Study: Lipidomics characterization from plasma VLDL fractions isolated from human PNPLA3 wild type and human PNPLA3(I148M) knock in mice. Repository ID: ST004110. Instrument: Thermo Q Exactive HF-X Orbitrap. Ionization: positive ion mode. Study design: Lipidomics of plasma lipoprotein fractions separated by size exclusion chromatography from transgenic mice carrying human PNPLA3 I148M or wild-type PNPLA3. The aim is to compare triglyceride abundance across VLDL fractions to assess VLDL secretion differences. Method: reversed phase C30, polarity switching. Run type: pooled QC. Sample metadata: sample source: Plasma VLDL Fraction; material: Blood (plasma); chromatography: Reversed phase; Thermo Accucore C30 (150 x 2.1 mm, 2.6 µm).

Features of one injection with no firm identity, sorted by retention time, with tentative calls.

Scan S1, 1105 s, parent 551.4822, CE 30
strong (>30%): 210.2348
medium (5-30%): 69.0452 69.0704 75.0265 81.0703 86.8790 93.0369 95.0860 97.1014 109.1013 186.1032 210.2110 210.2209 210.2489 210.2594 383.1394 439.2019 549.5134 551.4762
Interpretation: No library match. Ranked ion formulas (unconfirmed): C38H63O2+ (38% of fragment height). Under C38H63O2+: fragment formulas: 109.1013 C8H13+, 97.1014 C7H13+, 95.0860 C7H11+, 81.0703 C6H9+, 69.0704 C5H9+. The spectrum may be mixed.

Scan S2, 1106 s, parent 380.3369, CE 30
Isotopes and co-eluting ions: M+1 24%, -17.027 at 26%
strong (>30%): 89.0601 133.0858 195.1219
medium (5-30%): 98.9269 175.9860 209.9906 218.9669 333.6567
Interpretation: Ion formula probably C20H46NO5+. The call may need more than this one scan. Confidence 0.79.
Candidates for C20H42O5 [M+NH4]+, with the chance of each: 3,6,9,12-Tetraoxatetracosan-1-ol, CCCCCCCCCCCCOCCOCCOCCOCCO, p=0.07 | 2-[2-[2-(2-dodecan-2-yloxyethoxy)ethoxy]ethoxy]ethanol, CCCCCCCCCCC(C)OCCOCCOCCOCCO, p=0.03 | something else, p=0.90

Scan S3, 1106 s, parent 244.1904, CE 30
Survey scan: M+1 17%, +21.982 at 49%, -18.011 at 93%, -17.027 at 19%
strong (>30%): 81.0703 [C6H9+] 83.0858 [C6H11+] 84.9601 97.1015 [C7H13+] 107.9669 154.1223 [C9H16NO+] 163.1477 [C12H19+] 181.1586 [C12H21O+] 226.1795 [C13H24NO2+]
medium (5-30%): 64.9086 77.0033 86.9423 95.0859 [C7H11+] 141.9858 177.1574 180.1745 [C12H22N+] 191.1063
Interpretation: Likely formula C13H25NO3 ([M+H]+, ion C13H26NO3+). Confidence 0.89.
Candidates for C13H25NO3 [M+H]+, with the chance of each: 12-formamidododecanoic acid, O=CNCCCCCCCCCCCC(=O)O, p=0.08 | N-Undecanoylglycine, CCCCCCCCCCC(=O)NCC(=O)O, p=0.08 | 13-amino-13-oxotridecanoic acid, NC(=O)CCCCCCCCCCCC(=O)O (in silico), p=0.03 | something else, p=0.81

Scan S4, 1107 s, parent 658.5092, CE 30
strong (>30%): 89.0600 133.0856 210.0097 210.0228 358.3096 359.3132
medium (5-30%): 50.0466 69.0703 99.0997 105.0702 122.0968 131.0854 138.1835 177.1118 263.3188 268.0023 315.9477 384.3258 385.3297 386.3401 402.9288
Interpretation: Likely formula C33H68O11 ([M+NH4]+, ion C33H72NO11+). The spectrum may be mixed.

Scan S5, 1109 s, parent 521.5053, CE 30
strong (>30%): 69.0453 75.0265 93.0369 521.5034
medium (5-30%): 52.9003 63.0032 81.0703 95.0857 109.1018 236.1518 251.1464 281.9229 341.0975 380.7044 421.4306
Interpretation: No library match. Formula: undetermined. Low-mass fragments fit 109.1018 C8H13+, 95.0857 C7H11+, 81.0703 C6H9+.

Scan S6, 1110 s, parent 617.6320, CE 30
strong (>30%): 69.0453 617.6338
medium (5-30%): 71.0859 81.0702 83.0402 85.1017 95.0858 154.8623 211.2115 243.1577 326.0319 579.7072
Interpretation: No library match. Ranked ion formulas (unconfirmed): C41H81N2O+ (54% of fragment height). Low-mass fragments fit 95.0858 C7H11+, 85.1017 C6H13+, 81.0702 C6H9+, 71.0859 C5H11+, 69.0453 C3H5N2+.

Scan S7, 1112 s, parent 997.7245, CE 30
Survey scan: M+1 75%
strong (>30%): 79.0545 [C6H7+] 81.0703 [C6H9+] 91.0546 [C7H7+] 93.0700 [C7H9+] 95.0859 [C7H11+] 103.0557 105.0701 [C8H9+] 107.0857 [C8H11+] 109.1014 [C8H13+] 117.9464 119.0850 [C9H11+] 133.1010 [C10H13+] 139.1131 142.8351 173.1319 [C13H17+] 173.2049 302.3769 384.3247 385.3282 437.3482 599.4418 854.9064
Interpretation: Ion formula probably C65H98NaO6+.

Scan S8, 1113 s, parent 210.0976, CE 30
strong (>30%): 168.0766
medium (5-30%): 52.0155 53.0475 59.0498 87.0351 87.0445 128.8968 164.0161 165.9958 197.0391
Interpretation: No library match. Formula: undetermined. Low-mass fragments fit 168.0766 C7H10N3O2+, 87.0445 C4H7O2+. The spectrum may be mixed.
